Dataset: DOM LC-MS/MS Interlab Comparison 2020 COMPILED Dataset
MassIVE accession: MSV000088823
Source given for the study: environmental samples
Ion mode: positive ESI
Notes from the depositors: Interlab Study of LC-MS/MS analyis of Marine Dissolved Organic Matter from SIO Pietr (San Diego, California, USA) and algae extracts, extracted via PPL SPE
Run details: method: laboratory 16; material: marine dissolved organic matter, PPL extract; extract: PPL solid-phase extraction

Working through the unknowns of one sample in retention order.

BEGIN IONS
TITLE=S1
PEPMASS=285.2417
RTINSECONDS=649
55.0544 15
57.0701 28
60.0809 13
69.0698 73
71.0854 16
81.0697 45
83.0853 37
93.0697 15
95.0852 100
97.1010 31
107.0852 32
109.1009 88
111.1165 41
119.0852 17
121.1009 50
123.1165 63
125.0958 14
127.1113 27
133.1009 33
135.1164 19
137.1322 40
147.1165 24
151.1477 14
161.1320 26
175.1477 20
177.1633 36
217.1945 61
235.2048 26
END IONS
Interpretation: Ion C17H33O3+, likely [M+H]+ of C17H32O3; structure open. Estimated probability 0.87.
Structure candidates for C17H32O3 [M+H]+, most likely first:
methyl 12-oxohexadecanoate, CCCCC(=O)CCCCCCCCCCC(=O)OC 10%
methyl 11-oxohexadecanoate, CCCCCC(=O)CCCCCCCCCC(=O)OC 3%
none of these 87%
Assigned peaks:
55.0544 = C4H7+
57.0701 = C4H9+
69.0698 = C5H9+
71.0854 = C5H11+
81.0697 = C6H9+
83.0853 = C6H11+
93.0697 = C7H9+
95.0852 = C7H11+
97.1010 = C7H13+
107.0852 = C8H11+
109.1009 = C8H13+
111.1165 = C8H15+
119.0852 = C9H11+
121.1009 = C9H13+
123.1165 = C9H15+
125.0958 = C8H13O+
127.1113 = C8H15O+
133.1009 = C10H13+
135.1164 = C10H15+
137.1322 = C10H17+
147.1165 = C11H15+
151.1477 = C11H19+
217.1945 = C16H25+ loss of CH8O3
235.2048 = C16H27O+ loss of CH6O2

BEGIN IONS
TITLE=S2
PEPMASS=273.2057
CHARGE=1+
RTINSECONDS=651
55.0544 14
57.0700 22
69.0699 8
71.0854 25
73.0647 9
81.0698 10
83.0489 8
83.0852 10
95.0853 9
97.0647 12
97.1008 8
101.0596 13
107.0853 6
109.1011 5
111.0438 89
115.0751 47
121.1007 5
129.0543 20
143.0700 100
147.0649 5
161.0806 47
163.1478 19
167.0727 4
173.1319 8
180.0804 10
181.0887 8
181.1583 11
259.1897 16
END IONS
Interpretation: Tentatively 1-O-ethyl 6-O-heptyl hexanedioate, CCCCCCCOC(=O)CCCCC(=O)OCC or a related isomer (C15H28O4, [M+H]+). Estimated probability 0.51.
Assigned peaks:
55.0544 = C4H7+
57.0700 = C4H9+
69.0699 = C5H9+
71.0854 = C5H11+
73.0647 = C4H9O+
81.0698 = C6H9+
83.0489 = C5H7O+
83.0852 = C6H11+
95.0853 = C7H11+
97.0647 = C6H9O+
97.1008 = C7H13+
101.0596 = C5H9O2+
107.0853 = C8H11+
109.1011 = C8H13+
111.0438 = C6H7O2+
115.0751 = C6H11O2+
121.1007 = C9H13+
129.0543 = C6H9O3+
143.0700 = C7H11O3+
147.0649 = C6H11O4+
161.0806 = C7H13O4+
163.1478 = C12H19+
173.1319 = C13H17+
181.1583 = C12H21O+ loss of C3H8O3
259.1897 = C14H27O4+ loss of CH2

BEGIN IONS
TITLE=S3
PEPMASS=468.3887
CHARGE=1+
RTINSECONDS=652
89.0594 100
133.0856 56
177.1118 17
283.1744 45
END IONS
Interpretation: Ion C24H54NO7+, likely [M+NH4]+ of C24H50O7; structure open. Class: Organooxygen compounds. Estimated probability 0.84.
Structure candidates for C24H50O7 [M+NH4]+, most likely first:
Hexaethylene glycol monododecyl ether, CCCCCCCCCCCCOCCOCCOCCOCCOCCOCCO 38%
CCCCCCCCCCC(C)OCCOCCOCCOCCOCCOCCO (in silico) 5%
none of these 57%
Assigned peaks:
283.1744 = C12H27O7+

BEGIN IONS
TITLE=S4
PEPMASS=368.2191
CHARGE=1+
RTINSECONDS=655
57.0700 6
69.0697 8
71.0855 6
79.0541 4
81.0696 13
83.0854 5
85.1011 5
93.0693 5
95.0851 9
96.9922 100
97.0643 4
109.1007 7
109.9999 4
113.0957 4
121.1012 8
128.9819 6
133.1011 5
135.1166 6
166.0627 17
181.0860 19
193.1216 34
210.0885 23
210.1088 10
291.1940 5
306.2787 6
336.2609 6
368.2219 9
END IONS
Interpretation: Fragments with one fitting formula: 135.1166 C10H15+, 133.1011 C10H13+, 121.1012 C9H13+, 109.1007 C8H13+, 95.0851 C7H11+, 93.0693 C7H9+, 85.1011 C6H13+, 83.0854 C6H11+, 81.0696 C6H9+, 71.0855 C5H11+, 69.0697 C5H9+, 57.0700 C4H9+. No confident formula. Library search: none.

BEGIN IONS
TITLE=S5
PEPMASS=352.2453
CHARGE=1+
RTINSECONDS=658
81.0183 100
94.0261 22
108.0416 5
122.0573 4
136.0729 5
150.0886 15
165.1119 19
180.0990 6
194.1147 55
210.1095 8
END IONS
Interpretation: Ion C18H35NNaO4+, likely [M+Na]+ of C18H35NO4; structure open. Estimated probability 0.78.
Structure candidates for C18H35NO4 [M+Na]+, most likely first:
CCCCCCCCC1OOC(CCCCCCCC(N)=O)O1 (in silico) 19%
none of these 81%
Assigned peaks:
81.0183 = CH5O4+
94.0261 = C3H5NNaO+
108.0416 = C4H7NNaO+
122.0573 = C5H9NNaO+
136.0729 = C6H11NNaO+
150.0886 = C7H13NNaO+
165.1119 = C7H17O4+
180.0990 = C8H15NNaO2+
194.1147 = C9H17NNaO2+
210.1095 = C9H17NNaO3+

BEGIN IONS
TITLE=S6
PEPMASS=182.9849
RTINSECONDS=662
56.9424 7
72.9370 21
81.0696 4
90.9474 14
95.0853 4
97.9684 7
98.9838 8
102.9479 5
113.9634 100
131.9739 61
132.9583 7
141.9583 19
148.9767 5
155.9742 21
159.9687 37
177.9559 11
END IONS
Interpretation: Reads as iron adduct ion (FeC5H7N2O2+). Estimated probability 0.91.

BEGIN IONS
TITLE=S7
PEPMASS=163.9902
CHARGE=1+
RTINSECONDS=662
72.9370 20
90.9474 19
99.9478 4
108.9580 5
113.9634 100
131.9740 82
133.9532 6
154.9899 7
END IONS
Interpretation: Likely inorganic or metal-containing ion. Estimated probability 0.80.

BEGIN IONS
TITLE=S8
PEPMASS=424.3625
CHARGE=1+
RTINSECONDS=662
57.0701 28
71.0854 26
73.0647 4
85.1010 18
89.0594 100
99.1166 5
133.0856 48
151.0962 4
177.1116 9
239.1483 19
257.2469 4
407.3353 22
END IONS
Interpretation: Tentatively Laureth-5, CCCCCCCCCCCCOCCOCCOCCOCCOCCO or a related isomer (C22H46O6, [M+NH4]+). Class: Organooxygen compounds. Estimated probability 0.69.
Structure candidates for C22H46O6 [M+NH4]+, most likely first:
Laureth-5, CCCCCCCCCCCCOCCOCCOCCOCCOCCO 69%
CCCCCC(C)CCCCCOCCOCCOCCOCCOCCO 7%
CCCCCCCCC(C)CCOCCOCCOCCOCCOCCO 6%
CCCCCCC(C)CCCCOCCOCCOCCOCCOCCO 3%
none of these 15%
Assigned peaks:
57.0701 = C4H9+
71.0854 = C5H11+
73.0647 = C4H9O+
85.1010 = C6H13+
99.1166 = C7H15+
151.0962 = C6H15O4+
239.1483 = C10H23O6+
407.3353 = C22H47O6+ loss of NH3

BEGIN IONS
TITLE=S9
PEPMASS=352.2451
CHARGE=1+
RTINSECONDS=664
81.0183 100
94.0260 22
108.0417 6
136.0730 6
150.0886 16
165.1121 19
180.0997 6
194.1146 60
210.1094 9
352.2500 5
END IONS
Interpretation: Ion C18H35NNaO4+, likely [M+Na]+ of C18H35NO4; structure open. Estimated probability 0.78.
Structure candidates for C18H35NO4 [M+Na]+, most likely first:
CCCCCCCCC1OOC(CCCCCCCC(N)=O)O1 (in silico) 19%
none of these 81%
Assigned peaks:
81.0183 = CH5O4+
94.0260 = C3H5NNaO+
108.0417 = C4H7NNaO+
136.0730 = C6H11NNaO+
150.0886 = C7H13NNaO+
165.1121 = C7H17O4+
180.0997 = C8H15NNaO2+
194.1146 = C9H17NNaO2+
210.1094 = C9H17NNaO3+

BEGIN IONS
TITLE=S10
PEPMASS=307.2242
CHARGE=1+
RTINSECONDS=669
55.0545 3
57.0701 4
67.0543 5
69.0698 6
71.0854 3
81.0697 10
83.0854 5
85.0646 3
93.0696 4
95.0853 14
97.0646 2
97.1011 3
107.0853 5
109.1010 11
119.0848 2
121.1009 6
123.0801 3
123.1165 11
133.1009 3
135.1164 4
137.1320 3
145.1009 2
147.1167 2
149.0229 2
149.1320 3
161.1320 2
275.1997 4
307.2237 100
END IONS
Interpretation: Fragments with one fitting formula: 137.1320 C10H17+, 123.1165 C9H15+, 119.0848 C9H11+, 109.1010 C8H13+, 107.0853 C8H11+, 97.1011 C7H13+, 97.0646 C6H9O+, 95.0853 C7H11+, 93.0696 C7H9+, 85.0646 C5H9O+, 83.0854 C6H11+, 81.0697 C6H9+, 71.0854 C5H11+, 69.0698 C5H9+, 67.0543 C5H7+, 57.0701 C4H9+, 55.0545 C4H7+. Formula candidates: C17H32NaO3+ (score 0.09, explains 95%). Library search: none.

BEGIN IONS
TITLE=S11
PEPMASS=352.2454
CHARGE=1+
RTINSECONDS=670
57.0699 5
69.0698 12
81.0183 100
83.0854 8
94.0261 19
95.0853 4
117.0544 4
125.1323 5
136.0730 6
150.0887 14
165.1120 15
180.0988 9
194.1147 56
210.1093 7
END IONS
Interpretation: Ion C18H35NNaO4+, likely [M+Na]+ of C18H35NO4; structure open. Estimated probability 0.76.
Structure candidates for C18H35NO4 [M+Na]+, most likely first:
CCCCCCCCC1OOC(CCCCCCCC(N)=O)O1 (in silico) 19%
none of these 81%
Assigned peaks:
57.0699 = C4H9+
69.0698 = C5H9+
81.0183 = CH5O4+
83.0854 = C6H11+
94.0261 = C3H5NNaO+
95.0853 = C7H11+
117.0544 = C5H9O3+
125.1323 = C9H17+
136.0730 = C6H11NNaO+
150.0887 = C7H13NNaO+
165.1120 = C7H17O4+
180.0988 = C8H15NNaO2+
194.1147 = C9H17NNaO2+
210.1093 = C9H17NNaO3+

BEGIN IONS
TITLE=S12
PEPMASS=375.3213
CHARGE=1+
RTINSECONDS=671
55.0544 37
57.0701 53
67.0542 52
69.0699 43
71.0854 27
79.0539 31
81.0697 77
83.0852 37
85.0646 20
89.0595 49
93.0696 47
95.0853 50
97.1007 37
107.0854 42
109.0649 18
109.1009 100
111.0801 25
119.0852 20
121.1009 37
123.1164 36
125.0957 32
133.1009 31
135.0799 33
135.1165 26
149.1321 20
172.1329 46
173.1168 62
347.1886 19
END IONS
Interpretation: Tentative composition C20H43N2O4+. This ion alone may not settle the call. Estimated probability 0.76.
Assigned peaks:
55.0544 = C4H7+
57.0701 = C4H9+
67.0542 = C5H7+
69.0699 = C5H9+
71.0854 = C5H11+
79.0539 = C6H7+
81.0697 = C6H9+
83.0852 = C6H11+
85.0646 = C5H9O+
93.0696 = C7H9+
95.0853 = C7H11+
97.1007 = C7H13+
107.0854 = C8H11+
109.0649 = C7H9O+
109.1009 = C8H13+
111.0801 = C7H11O+
119.0852 = C9H11+
121.1009 = C9H13+
123.1164 = C9H15+
125.0957 = C8H13O+
133.1009 = C10H13+
135.0799 = C9H11O+
135.1165 = C10H15+
149.1321 = C11H17+
172.1329 = C9H18NO2+
173.1168 = C9H17O3+

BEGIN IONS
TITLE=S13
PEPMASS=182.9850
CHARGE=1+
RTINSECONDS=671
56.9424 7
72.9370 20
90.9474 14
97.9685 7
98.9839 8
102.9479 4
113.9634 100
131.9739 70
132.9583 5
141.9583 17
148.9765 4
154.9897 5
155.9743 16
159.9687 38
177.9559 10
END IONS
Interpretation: Likely inorganic or metal-containing ion. Estimated probability 0.80.

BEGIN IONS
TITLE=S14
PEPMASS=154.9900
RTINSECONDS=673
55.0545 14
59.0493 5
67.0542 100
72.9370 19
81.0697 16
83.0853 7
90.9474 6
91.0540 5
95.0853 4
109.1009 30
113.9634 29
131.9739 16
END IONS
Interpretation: Reads as iron adduct ion (FeC4H7N2O+). Estimated probability 0.94.

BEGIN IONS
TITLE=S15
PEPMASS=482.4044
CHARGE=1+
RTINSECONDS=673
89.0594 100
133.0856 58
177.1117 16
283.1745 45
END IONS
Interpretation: Ion C25H56NO7+, likely [M+NH4]+ of C25H52O7; structure open. Class: Organooxygen compounds. Estimated probability 0.89.
Structure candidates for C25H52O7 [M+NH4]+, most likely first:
CCCCCCCCCCCCCOCCOCCOCCOCCOCCOCCO 27%
CCCCCCCCCCCC(C)OCCOCCOCCOCCOCCOCCO (in silico) 8%
none of these 65%
Assigned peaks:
283.1745 = C12H27O7+

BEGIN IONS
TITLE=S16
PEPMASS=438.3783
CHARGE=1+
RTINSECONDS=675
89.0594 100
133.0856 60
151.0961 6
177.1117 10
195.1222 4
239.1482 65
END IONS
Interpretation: Ion C23H52NO6+, likely [M+NH4]+ of C23H48O6; structure open. Class: Organooxygen compounds. Estimated probability 0.90.
Structure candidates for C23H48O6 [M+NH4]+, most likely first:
2-[2-[2-[2-(2-tridecoxyethoxy)ethoxy]ethoxy]ethoxy]ethanol, CCCCCCCCCCCCCOCCOCCOCCOCCOCCO 20%
CCCCCCCCCCCC(C)OCCOCCOCCOCCOCCO (in silico) 11%
none of these 69%
Assigned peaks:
151.0961 = C6H15O4+
195.1222 = C8H19O5+
239.1482 = C10H23O6+

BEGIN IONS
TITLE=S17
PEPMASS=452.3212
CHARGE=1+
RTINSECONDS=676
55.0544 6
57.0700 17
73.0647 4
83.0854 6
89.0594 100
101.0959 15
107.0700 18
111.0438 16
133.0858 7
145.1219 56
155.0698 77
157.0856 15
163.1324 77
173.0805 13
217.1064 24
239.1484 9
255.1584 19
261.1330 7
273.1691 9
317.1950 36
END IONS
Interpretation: Likely Bis[2-(2-butoxyethoxy)ethyl] hexandioate, CCCCOCCOCCOC(=O)CCCCC(=O)OCCOCCOCCCC (C22H42O8, [M+NH4]+). Estimated probability 0.71.
Structure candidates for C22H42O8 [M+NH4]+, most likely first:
Bis[2-(2-butoxyethoxy)ethyl] hexandioate, CCCCOCCOCCOC(=O)CCCCC(=O)OCCOCCOCCCC 71%
none of these 29%
Assigned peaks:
55.0544 = C4H7+
57.0700 = C4H9+
73.0647 = C4H9O+
83.0854 = C6H11+
89.0594 = C4H9O2+
101.0959 = C6H13O+
107.0700 = C4H11O3+
111.0438 = C6H7O2+
133.0858 = C6H13O3+
145.1219 = C8H17O2+
155.0698 = C8H11O3+
157.0856 = C8H13O3+
163.1324 = C8H19O3+
173.0805 = C8H13O4+
217.1064 = C10H17O5+
239.1484 = C10H23O6+

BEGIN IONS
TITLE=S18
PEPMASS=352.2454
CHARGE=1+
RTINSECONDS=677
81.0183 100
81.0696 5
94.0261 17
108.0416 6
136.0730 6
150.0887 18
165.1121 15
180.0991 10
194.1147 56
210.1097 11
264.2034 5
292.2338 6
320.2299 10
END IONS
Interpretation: Ion C18H35NNaO4+, likely [M+Na]+ of C18H35NO4; structure open. Estimated probability 0.76.
Structure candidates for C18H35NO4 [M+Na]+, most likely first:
CCCCCCCCC1OOC(CCCCCCCC(N)=O)O1 (in silico) 19%
none of these 81%
Assigned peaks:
81.0183 = CH5O4+
81.0696 = C6H9+
94.0261 = C3H5NNaO+
108.0416 = C4H7NNaO+
136.0730 = C6H11NNaO+
150.0887 = C7H13NNaO+
165.1121 = C7H17O4+
180.0991 = C8H15NNaO2+
194.1147 = C9H17NNaO2+
210.1097 = C9H17NNaO3+

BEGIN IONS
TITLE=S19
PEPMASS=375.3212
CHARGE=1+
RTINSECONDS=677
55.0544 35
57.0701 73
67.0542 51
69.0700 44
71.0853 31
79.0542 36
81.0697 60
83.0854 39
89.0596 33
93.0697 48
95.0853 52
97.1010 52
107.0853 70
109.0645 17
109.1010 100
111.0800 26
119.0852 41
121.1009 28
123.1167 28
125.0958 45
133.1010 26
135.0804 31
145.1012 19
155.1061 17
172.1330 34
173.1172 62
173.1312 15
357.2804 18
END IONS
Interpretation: Formula candidates: C20H43N2O4+ (score 0.65, explains 100%). Under C20H43N2O4+: peaks explained: 173.1312 C13H17+, 173.1172 C9H17O3+, 172.1330 C9H18NO2+, 155.1061 C9H15O2+, 145.1012 C11H13+, 135.0804 C9H11O+, 133.1010 C10H13+, 125.0958 C8H13O+, 123.1167 C9H15+, 121.1009 C9H13+, 119.0852 C9H11+, 111.0800 C7H11O+, 109.1010 C8H13+, 109.0645 C7H9O+, 107.0853 C8H11+, 97.1010 C7H13+, 95.0853 C7H11+, 93.0697 C7H9+, 83.0854 C6H11+, 81.0697 C6H9+, 79.0542 C6H7+, 71.0853 C5H11+, 69.0700 C5H9+, 67.0542 C5H7+, 57.0701 C4H9+, 55.0544 C4H7+. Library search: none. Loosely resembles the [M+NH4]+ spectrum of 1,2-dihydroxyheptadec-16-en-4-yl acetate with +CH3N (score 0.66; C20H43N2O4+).
